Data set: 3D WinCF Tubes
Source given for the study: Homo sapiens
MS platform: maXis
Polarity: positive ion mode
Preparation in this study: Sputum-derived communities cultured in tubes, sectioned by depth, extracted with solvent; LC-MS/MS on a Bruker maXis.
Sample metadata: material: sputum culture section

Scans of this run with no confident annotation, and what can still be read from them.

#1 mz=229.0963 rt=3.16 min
very strong (> 60 %):
183.091 [C12H11N2+ loss of CH2O2]
strong (25–60 %):
115.052
medium (5–25 %):
108.067; 114.881; 114.967; 115.073; 129.047; 132.074; 142.062; 142.897; 143.073; 154.066 [C11H8N+ loss of C2H5NO2]; 157.084; 166.063 [C12H8N+ loss of CH5NO2]; 168.078; 169.097; 170.099; 173.183; 174.977; 177.134; 182.082; 182.855; 184.093; 185.082
Result: Likely formula C13H12N2O2 ([M+H]+, ion C13H13N2O2+). A better scan would help confirm this.
Candidates for C13H12N2O2 [M+H]+, with the chance of each: CC1=NC(C(=O)O)Cc2c1[nH]c1ccccc21 0.32; CC1=NCC(C(=O)O)c2c1[nH]c1ccccc21 0.04; not listed 0.64

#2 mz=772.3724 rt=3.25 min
very strong (> 60 %):
211.142 [C11H19N2O2+]; 358.199
strong (25–60 %):
772.376 [C33H54N7O14+ (precursor)]
medium (5–25 %):
86.093; 110.067; 187.103; 204.092; 247.108 [C13H15N2O3+]; 286.137; 287.141 [C21H19O+]; 302.173; 321.159 [C20H21N2O2+]; 323.178; 359.198; 363.126; 383.219; 387.190; 397.167; 415.180; 420.202; 435.132; 490.241; 573.066; 623.952; 625.320; 626.306; 755.392; 757.338
Result: Likely formula C33H53N7O14 ([M+H]+, ion C33H54N7O14+). Class: Polypeptides. A better scan would help confirm this.

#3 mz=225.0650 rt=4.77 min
very strong (> 60 %):
179.058 [C12H7N2+ loss of CH2O2]
medium (5–25 %):
104.022; 115.054 [C9H7+ loss of C4H2N2O2]; 116.003; 126.036; 128.045; 130.031; 141.007; 142.090; 152.048 [C11H6N+ loss of C2H3NO2]; 153.046; 161.100; 165.035; 171.052; 172.053; 180.061; 181.087; 185.057; 189.040; 197.072 [C12H9N2O+ loss of CO]; 198.103; 207.053 [C13H7N2O+ loss of H2O]
weak (≤ 5 %):
102.029; 116.930; 125.027; 170.060 [C11H8NO+ loss of C2HNO]; 181.053; 190.955
Result: Tentatively phenazine-1-carboxylic acid, O=C(O)c1cccc2nc3ccccc3nc12 (C13H8N2O2, [M+H]+). Class: Diazanaphthalenes.
Candidates for C13H8N2O2 [M+H]+, with the chance of each: phenazine-1-carboxylic acid, O=C(O)c1cccc2nc3ccccc3nc12 0.62; phenazine-2-carboxylic acid, O=C(O)c1ccc2nc3ccccc3nc2c1 0.04; not listed 0.34

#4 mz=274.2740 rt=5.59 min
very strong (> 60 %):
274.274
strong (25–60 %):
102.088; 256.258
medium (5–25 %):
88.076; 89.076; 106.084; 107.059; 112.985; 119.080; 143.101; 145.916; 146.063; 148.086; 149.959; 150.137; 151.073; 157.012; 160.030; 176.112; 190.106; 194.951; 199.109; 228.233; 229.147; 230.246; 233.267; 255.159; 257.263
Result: Ion formula probably C16H36NO2+. Much of the strong signal is not assigned to this ion.

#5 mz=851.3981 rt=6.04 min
very strong (> 60 %):
437.193
strong (25–60 %):
438.197
medium (5–25 %):
110.133; 121.087 [C5H13O3+]; 136.070; 187.118; 204.082; 235.196; 304.970; 332.188; 385.210 [C25H30NaO2+]; 403.007; 403.194; 423.125; 438.260; 439.813; 444.047; 474.914; 508.080; 575.523; 575.590; 576.058; 628.962; 641.879; 651.768; 709.878; 807.991; 808.008
Result: Ion formula probably C48H60NaO12+. A better scan would help confirm this.

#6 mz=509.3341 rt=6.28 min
very strong (> 60 %):
184.073
medium (5–25 %):
97.096; 135.003; 160.032; 176.970 [C3H2N2O5P+]; 183.091; 184.101; 190.080; 203.026; 211.118; 216.116; 228.065; 241.045; 253.156; 282.111 [C10H21NO6P+]; 284.983; 287.115; 300.281; 325.293; 340.276; 378.865; 389.894; 390.286; 390.738; 391.143; 433.342; 450.913; 469.117
Result: Ion formula probably C24H50N2O7P+. A better scan would help confirm this.
Candidates for C24H49N2O7P [M+H]+, with the chance of each: CCCCCCCCCCCCCCCC(=O)NC(COP(=O)([O-])OCC[N+](C)(C)C)C(=O)O 0.24; not listed 0.76

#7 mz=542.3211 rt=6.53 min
very strong (> 60 %):
184.073; 483.251 [C25H40O7P+ loss of C3H9N]
strong (25–60 %):
104.105
medium (5–25 %):
86.092; 105.108; 113.116; 117.063; 124.999 [C2H6O4P+]; 146.981; 151.112 [C10H15O+]; 170.797; 176.065; 181.023; 204.184; 258.109 [C8H21NO6P+]; 277.221; 283.278; 305.293; 315.275; 336.160; 361.256; 364.024; 371.940; 372.055; 467.259; 484.259; 485.259; 526.330
Result: Tentatively the lipid LPC 20:5 (C28H48NO7P, [M+H]+).

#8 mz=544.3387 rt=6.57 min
very strong (> 60 %):
184.072
strong (25–60 %):
104.105
medium (5–25 %):
86.093; 87.098; 105.073; 119.078; 121.095; 124.995; 135.082; 137.092; 139.029; 183.972; 185.044; 185.077; 186.077 [C8H12NO4+]; 195.140; 214.008; 258.113 [C15H16NO3+]; 294.017; 295.973; 327.178; 369.158; 412.253; 431.144; 483.247; 526.330 [C28H49NO6P+ loss of H2O]; 528.361; 544.338 [C28H51NO7P+ (precursor)]
Result: Tentatively the lipid LPC 20:4 (C28H50NO7P, [M+H]+).

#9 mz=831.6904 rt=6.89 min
very strong (> 60 %):
184.072
strong (25–60 %):
544.334
medium (5–25 %):
148.039 [C8H6NO2+]; 163.113; 204.078 [C8H15NO3P+]; 237.126 [C17H17O+]; 239.243; 264.265; 283.288; 292.305; 352.003; 407.187; 410.197; 465.817; 491.240; 501.159; 603.139; 610.385; 632.646; 641.340; 648.639 [C46H82N+ loss of CH14NO7P]; 688.715; 689.007; 690.646 [C41H89NO4P+ loss of C6H7NO3]; 724.496; 760.552; 786.514; 831.682
Result: Ion formula probably C47H96N2O7P+. A better scan would help confirm this.

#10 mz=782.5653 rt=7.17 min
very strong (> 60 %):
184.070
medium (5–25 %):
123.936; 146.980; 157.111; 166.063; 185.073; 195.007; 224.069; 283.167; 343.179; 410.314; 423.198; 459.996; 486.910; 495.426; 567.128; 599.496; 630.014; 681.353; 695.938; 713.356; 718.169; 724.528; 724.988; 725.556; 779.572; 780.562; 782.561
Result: Ion formula probably C44H81NO8P+.

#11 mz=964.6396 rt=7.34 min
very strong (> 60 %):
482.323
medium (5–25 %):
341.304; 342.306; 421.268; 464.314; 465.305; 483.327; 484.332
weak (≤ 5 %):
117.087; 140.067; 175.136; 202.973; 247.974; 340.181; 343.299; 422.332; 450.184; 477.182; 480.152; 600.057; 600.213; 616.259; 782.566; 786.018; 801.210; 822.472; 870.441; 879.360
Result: Ion formula probably C46H97N2O14P2+. The selected precursor is its M+1 isotope peak.

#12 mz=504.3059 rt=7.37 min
very strong (> 60 %):
461.265 [C21H43NaO7P+ loss of C2H5N]
strong (25–60 %):
341.304 [C21H41O3+ loss of C2H7NNaO4P]; 342.305
medium (5–25 %):
98.986; 120.963; 146.001 [C4H5NO3P+]; 184.072; 195.003 [C3H9NaO6P+]; 195.997 [C2H8NNaO6P+]; 207.088; 239.125; 248.174; 264.265 [C16H35NNa+]; 267.111; 280.914; 318.244; 343.316; 346.317; 381.299; 382.297; 398.276 [C20H42NNaO3P+ loss of C3H6O4]; 399.197; 443.252 [C21H41NaO6P+ loss of C2H7NO]; 444.324; 462.268; 463.278; 489.335; 504.305 [C23H48NNaO7P+ (precursor)]
Result: Likely the lipid LPE 18:0 (C23H48NO7P, [M+Na]+).

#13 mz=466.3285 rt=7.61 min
very strong (> 60 %):
294.315 [C20H40N+ loss of C3H9O6P]
strong (25–60 %):
295.318; 312.326 [C20H42NO+ loss of C3H7O5P]
medium (5–25 %):
85.082; 125.000 [C2H6O4P+]; 126.136; 135.001; 155.013; 156.042 [C3H11NO4P+]; 160.030; 180.964; 187.042; 199.038; 201.046; 220.049; 230.210 [C13H28NO2+]; 260.849; 267.908; 272.292 [C17H38NO+ loss of C6H11O5P]; 274.217; 286.068; 288.359; 313.330; 383.296; 392.297; 407.656; 448.312; 466.325 [C23H49NO6P+ (precursor)]
Result: Tentatively the lipid LPE O-18:1 (C23H48NO6P, [M+H]+).

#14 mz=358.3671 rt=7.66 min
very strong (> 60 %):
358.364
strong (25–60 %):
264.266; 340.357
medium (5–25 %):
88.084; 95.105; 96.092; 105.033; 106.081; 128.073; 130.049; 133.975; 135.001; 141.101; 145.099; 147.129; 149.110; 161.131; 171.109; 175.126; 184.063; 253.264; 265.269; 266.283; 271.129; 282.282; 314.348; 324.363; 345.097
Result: Ion formula probably C22H48NO2+. Much of the strong signal is not assigned to this ion.

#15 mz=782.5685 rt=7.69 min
very strong (> 60 %):
184.072
medium (5–25 %):
86.095 [C5H12N+]; 124.998 [C2H6O4P+]; 146.978; 494.351; 599.510; 600.502; 723.498 [C41H72O8P+ loss of C3H9N]; 724.494 [C40H71NO8P+ loss of C4H10]; 780.554; 782.567 [C44H81NO8P+ (precursor)]
weak (≤ 5 %):
59.024; 113.061; 165.158; 189.125; 321.240; 379.318 [C24H43O3+]; 445.296; 447.311 [C27H43O5+]; 453.344; 466.963; 468.248; 575.520; 577.515; 601.516; 665.485; 666.474; 725.494
Result: Likely formula C44H80NO8P ([M+H]+, ion C44H81NO8P+). Class: Glycerophospholipids.

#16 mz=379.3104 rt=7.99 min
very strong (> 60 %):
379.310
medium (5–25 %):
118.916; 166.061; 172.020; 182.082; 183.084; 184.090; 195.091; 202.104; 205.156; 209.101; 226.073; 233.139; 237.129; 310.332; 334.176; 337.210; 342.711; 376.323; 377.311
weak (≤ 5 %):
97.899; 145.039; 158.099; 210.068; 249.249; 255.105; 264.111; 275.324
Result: Ion formula probably C24H40N2Na+. A better scan would help confirm this.

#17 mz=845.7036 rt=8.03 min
very strong (> 60 %):
184.072
medium (5–25 %):
104.110; 121.095 [C4H13N2O2+]; 134.037; 135.112 [C5H15N2O2+]; 144.078; 163.047; 185.071; 194.114; 196.102; 207.154; 257.186 [C13H25N2O3+]; 263.227; 264.276; 330.957; 333.991; 392.315 [C24H42NO3+]; 399.244; 442.845; 467.380 [C27H51N2O4+]; 518.216; 554.357; 662.614 [C39H85NO4P+ loss of C9H13NO3]; 666.476; 734.406; 782.567; 796.137; 845.703 [C48H98N2O7P+ (precursor)]
Result: Ion formula probably C48H98N2O7P+. A better scan would help confirm this.

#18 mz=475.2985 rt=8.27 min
very strong (> 60 %):
251.044 [C12H12O4P+]; 363.170 [C20H28O4P+ loss of C8H16]
strong (25–60 %):
252.047; 307.108 [C16H20O4P+ loss of C12H24]; 308.114
medium (5–25 %):
105.067; 124.089; 175.014 [C6H8O4P+]; 177.934; 190.978; 199.971; 237.007; 256.262; 260.060; 269.058; 283.857; 295.310; 307.179; 310.259; 315.011; 364.174; 366.143; 371.193; 414.294; 418.366; 430.290; 448.321; 472.491
Result: Ion formula probably C28H44O4P+. Class: Organic phosphoric acids and derivatives.
Candidates for C28H43O4P [M+H]+, with the chance of each: CC(C)(C)CC(C)(C)c1ccc(OP(=O)(O)Oc2ccc(C(C)(C)CC(C)(C)C)cc2)cc1 0.32; bis(4-tert-butylphenyl) 2-ethylhexyl phosphate, CCCCC(CC)COP(=O)(Oc1ccc(C(C)(C)C)cc1)Oc1ccc(C(C)(C)C)cc1 0.07; bis(4-octylphenyl) hydrogen phosphate, CCCCCCCCc1ccc(OP(=O)(O)Oc2ccc(CCCCCCCC)cc2)cc1 0.04; not listed 0.57

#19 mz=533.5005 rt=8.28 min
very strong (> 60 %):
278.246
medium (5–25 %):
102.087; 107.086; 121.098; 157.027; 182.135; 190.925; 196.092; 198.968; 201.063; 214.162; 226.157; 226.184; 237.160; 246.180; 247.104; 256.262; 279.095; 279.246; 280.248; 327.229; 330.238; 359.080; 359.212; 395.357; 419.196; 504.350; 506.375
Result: Fragments with one fitting formula: 107.086 C8H11+. Ranked ion formulas (unconfirmed): C34H65N2O2+, score 0.10.
